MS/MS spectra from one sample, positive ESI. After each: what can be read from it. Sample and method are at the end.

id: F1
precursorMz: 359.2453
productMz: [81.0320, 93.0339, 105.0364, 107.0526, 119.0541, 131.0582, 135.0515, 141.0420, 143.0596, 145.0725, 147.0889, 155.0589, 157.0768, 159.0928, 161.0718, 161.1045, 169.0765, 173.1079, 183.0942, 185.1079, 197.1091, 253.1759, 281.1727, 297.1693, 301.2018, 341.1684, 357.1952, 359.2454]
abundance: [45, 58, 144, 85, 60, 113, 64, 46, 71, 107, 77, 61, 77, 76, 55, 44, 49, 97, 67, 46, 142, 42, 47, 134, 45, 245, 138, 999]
By mass alone: 173.1079 C11H13N2+, 169.0765 C11H9N2+, 93.0339 C6H5O+. No formula scored well. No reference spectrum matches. Elutes at 5.7 min.

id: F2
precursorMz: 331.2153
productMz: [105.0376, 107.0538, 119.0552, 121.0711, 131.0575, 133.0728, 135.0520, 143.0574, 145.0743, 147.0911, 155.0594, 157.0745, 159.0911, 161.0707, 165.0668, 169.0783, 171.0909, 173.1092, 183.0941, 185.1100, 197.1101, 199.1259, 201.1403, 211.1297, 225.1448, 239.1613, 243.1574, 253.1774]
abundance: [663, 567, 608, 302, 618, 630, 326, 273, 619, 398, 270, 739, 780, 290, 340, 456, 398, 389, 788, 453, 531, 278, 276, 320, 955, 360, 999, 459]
No formula scored well. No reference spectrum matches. Elutes at 5.1 min.

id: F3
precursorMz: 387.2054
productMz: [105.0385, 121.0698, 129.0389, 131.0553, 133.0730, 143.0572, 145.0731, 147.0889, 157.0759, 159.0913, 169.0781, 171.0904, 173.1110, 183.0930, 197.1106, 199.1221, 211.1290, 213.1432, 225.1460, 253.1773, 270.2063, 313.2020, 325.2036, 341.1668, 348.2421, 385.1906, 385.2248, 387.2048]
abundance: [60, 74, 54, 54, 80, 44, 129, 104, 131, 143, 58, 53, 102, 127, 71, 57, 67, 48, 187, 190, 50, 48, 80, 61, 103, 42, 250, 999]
By mass alone: 157.0759 C10H9N2+. No formula scored well. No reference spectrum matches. Elutes at 5.1 min.

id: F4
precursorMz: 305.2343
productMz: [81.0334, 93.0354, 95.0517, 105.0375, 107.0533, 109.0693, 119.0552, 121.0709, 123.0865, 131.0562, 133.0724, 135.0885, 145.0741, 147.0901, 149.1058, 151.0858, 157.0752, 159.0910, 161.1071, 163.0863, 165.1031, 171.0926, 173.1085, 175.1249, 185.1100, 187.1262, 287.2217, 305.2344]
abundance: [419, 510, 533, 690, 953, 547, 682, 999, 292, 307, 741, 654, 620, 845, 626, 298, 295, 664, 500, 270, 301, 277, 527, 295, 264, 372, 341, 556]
By mass alone: 161.1071 C10H13N2+, 81.0334 C5H5O+. No formula scored well. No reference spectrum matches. Elutes at 5.3 min.

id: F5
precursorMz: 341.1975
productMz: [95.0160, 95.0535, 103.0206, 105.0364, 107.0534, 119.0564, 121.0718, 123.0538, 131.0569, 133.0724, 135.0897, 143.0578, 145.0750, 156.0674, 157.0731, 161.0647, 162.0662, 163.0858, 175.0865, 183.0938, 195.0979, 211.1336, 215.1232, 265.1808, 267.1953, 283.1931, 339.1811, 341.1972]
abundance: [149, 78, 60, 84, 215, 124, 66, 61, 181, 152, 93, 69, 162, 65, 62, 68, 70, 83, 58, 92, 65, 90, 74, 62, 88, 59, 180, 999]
No formula scored well. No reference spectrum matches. Elutes at 5.2 min.

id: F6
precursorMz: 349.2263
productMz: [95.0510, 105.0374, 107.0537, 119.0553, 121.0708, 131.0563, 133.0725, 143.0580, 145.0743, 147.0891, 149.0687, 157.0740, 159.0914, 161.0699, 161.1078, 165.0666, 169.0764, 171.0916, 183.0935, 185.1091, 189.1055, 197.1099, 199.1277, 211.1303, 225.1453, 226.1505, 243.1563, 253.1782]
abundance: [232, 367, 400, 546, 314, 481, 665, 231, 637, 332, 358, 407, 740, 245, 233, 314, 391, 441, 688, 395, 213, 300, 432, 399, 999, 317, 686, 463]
By mass alone: 171.0916 C11H11N2+, 169.0764 C11H9N2+, 161.1078 C10H13N2+. No formula scored well. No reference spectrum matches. Elutes at 5.1 min.

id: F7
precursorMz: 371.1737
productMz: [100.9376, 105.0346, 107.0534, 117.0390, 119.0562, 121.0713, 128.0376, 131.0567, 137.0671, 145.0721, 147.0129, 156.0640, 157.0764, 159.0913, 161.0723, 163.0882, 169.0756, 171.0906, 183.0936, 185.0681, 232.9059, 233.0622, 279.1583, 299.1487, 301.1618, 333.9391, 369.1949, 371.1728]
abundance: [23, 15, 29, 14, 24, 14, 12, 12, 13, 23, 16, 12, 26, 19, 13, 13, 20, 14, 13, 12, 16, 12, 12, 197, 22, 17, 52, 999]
By mass alone: 157.0764 C10H9N2+. No formula scored well. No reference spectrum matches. Elutes at 5.5 min.

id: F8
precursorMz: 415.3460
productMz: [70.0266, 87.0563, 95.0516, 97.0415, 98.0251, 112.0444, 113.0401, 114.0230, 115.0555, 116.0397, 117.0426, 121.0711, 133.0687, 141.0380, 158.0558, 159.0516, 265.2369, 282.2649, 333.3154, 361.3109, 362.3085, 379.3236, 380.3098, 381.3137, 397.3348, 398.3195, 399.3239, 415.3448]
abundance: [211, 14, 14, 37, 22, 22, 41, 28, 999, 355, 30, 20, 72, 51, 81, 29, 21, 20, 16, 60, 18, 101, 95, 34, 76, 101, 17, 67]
Neutral losses: NH3 to 398.3195, 2 H2O to 379.3236. No formula scored well. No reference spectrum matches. Elutes at 5.2 min.

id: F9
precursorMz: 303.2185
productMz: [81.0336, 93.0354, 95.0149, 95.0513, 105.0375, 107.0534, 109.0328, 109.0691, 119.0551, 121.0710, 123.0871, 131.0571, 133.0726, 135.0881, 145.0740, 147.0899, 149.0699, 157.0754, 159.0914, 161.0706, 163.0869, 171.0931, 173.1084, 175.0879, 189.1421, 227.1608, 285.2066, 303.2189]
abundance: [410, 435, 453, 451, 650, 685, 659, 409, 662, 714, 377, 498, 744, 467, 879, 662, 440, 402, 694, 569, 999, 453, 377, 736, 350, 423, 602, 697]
Neutral losses: H2O to 285.2066. By mass alone: 81.0336 C5H5O+. No formula scored well. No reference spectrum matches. Elutes at 5.6 min.

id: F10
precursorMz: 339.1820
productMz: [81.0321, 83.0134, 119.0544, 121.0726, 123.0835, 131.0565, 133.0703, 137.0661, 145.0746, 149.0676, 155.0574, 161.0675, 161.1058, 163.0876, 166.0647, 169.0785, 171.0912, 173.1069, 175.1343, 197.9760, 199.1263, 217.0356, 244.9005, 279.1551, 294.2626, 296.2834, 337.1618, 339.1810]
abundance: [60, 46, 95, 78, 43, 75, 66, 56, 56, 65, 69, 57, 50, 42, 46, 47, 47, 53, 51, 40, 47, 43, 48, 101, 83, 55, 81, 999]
Tentative composition C18H27O6+. Possibly formed in the source. Elutes at 5.5 min.

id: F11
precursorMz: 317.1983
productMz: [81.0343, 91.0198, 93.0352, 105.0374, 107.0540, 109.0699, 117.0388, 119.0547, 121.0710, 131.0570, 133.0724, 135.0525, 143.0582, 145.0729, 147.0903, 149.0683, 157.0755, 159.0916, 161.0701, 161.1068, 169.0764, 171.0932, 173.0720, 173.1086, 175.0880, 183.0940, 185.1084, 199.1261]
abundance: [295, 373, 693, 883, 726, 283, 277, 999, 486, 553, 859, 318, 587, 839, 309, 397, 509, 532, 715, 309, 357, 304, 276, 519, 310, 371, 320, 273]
By mass alone: 161.1068 C10H13N2+, 157.0755 C10H9N2+. No formula scored well. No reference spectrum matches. Elutes at 5.4 min.

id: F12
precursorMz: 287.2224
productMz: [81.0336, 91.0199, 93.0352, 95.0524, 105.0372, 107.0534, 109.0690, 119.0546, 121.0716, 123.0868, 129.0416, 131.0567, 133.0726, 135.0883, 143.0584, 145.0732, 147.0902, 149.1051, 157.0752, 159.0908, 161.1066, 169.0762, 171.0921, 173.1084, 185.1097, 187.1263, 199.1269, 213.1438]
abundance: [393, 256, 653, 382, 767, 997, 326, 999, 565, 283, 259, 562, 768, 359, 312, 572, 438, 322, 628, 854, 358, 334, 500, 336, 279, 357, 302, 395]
By mass alone: 171.0921 C11H11N2+, 81.0336 C5H5O+. No formula scored well. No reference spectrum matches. Elutes at 5.4 min.

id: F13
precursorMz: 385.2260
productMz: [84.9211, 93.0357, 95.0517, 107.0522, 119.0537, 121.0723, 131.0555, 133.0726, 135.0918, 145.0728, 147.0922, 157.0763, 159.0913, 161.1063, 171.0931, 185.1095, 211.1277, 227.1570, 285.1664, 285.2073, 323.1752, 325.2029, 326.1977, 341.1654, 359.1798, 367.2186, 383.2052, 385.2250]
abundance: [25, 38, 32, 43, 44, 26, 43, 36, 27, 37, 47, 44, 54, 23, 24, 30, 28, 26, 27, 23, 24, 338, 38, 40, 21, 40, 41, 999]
By mass alone: 157.0763 C10H9N2+, 135.0918 C8H11N2+. Candidate ion formulas, none certain: C19H34N2O4P+ 0.14. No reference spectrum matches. Elutes at 5.0 min.

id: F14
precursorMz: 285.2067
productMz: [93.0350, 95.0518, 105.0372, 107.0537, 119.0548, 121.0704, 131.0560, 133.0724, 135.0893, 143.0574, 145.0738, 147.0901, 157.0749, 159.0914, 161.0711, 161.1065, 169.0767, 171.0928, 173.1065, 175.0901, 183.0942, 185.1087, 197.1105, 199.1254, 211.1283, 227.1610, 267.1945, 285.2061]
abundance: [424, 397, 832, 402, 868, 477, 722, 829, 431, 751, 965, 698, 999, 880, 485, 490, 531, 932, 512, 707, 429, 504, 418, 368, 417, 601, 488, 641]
Neutral losses: H2O to 267.1945. No formula scored well. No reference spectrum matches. Elutes at 5.5 min.

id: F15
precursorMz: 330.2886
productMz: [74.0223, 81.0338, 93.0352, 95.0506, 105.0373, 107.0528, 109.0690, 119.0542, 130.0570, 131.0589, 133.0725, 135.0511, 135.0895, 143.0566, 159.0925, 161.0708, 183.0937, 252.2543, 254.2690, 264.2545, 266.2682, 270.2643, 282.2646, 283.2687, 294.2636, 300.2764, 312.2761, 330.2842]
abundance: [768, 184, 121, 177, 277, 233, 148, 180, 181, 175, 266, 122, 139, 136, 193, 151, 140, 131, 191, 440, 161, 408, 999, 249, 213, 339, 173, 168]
Neutral losses: CH2O to 300.2764. By mass alone: 81.0338 C5H5O+. No formula scored well. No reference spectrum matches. Elutes at 5.2 min.

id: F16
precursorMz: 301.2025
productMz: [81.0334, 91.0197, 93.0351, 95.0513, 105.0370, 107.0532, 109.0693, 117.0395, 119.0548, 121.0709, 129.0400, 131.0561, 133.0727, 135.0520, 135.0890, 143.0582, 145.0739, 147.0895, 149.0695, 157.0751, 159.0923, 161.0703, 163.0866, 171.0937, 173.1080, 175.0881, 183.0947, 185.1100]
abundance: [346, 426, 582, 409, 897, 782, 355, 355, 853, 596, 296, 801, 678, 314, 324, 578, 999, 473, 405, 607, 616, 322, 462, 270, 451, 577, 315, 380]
By mass alone: 81.0334 C5H5O+. No formula scored well. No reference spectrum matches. Elutes at 5.2 min.

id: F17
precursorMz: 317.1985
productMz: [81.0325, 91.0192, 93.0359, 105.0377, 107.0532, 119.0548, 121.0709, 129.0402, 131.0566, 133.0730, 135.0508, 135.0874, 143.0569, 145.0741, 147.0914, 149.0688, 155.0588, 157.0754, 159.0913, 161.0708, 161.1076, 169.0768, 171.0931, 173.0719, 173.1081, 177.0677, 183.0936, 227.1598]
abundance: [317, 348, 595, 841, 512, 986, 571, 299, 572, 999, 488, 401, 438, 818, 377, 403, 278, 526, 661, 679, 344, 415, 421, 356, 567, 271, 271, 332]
By mass alone: 161.1076 C10H13N2+. No formula scored well. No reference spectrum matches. Elutes at 5.8 min.

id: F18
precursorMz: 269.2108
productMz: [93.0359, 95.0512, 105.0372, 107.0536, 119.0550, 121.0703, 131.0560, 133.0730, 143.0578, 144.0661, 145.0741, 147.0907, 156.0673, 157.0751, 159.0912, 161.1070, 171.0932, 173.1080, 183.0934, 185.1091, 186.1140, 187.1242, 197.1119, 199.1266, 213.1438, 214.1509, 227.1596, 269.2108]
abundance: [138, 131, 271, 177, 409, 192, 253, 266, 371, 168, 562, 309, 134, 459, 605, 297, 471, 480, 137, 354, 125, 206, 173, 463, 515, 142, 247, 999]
No formula scored well. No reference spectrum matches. Elutes at 5.3 min.

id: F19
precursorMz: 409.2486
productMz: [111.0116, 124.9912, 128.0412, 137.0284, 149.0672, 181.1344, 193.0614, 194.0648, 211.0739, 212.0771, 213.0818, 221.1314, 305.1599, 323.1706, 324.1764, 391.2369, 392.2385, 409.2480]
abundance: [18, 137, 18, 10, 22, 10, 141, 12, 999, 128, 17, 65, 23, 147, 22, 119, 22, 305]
Tentative composition C25H33N2O3+. Elutes at 5.7 min.

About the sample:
Organism or sample type: Sarcophyton trocheliophorum
Acquired on: maXis
This injection: method: C18 reverse phase, ESI positive, maXis; latitude and longitude as deposited: 7.08 N, 134.26 E; material: soft coral tissue, dried; extract: dichloromethane-methanol (1:1)
Dataset: Sarcophyton coral samples from Palau
MassIVE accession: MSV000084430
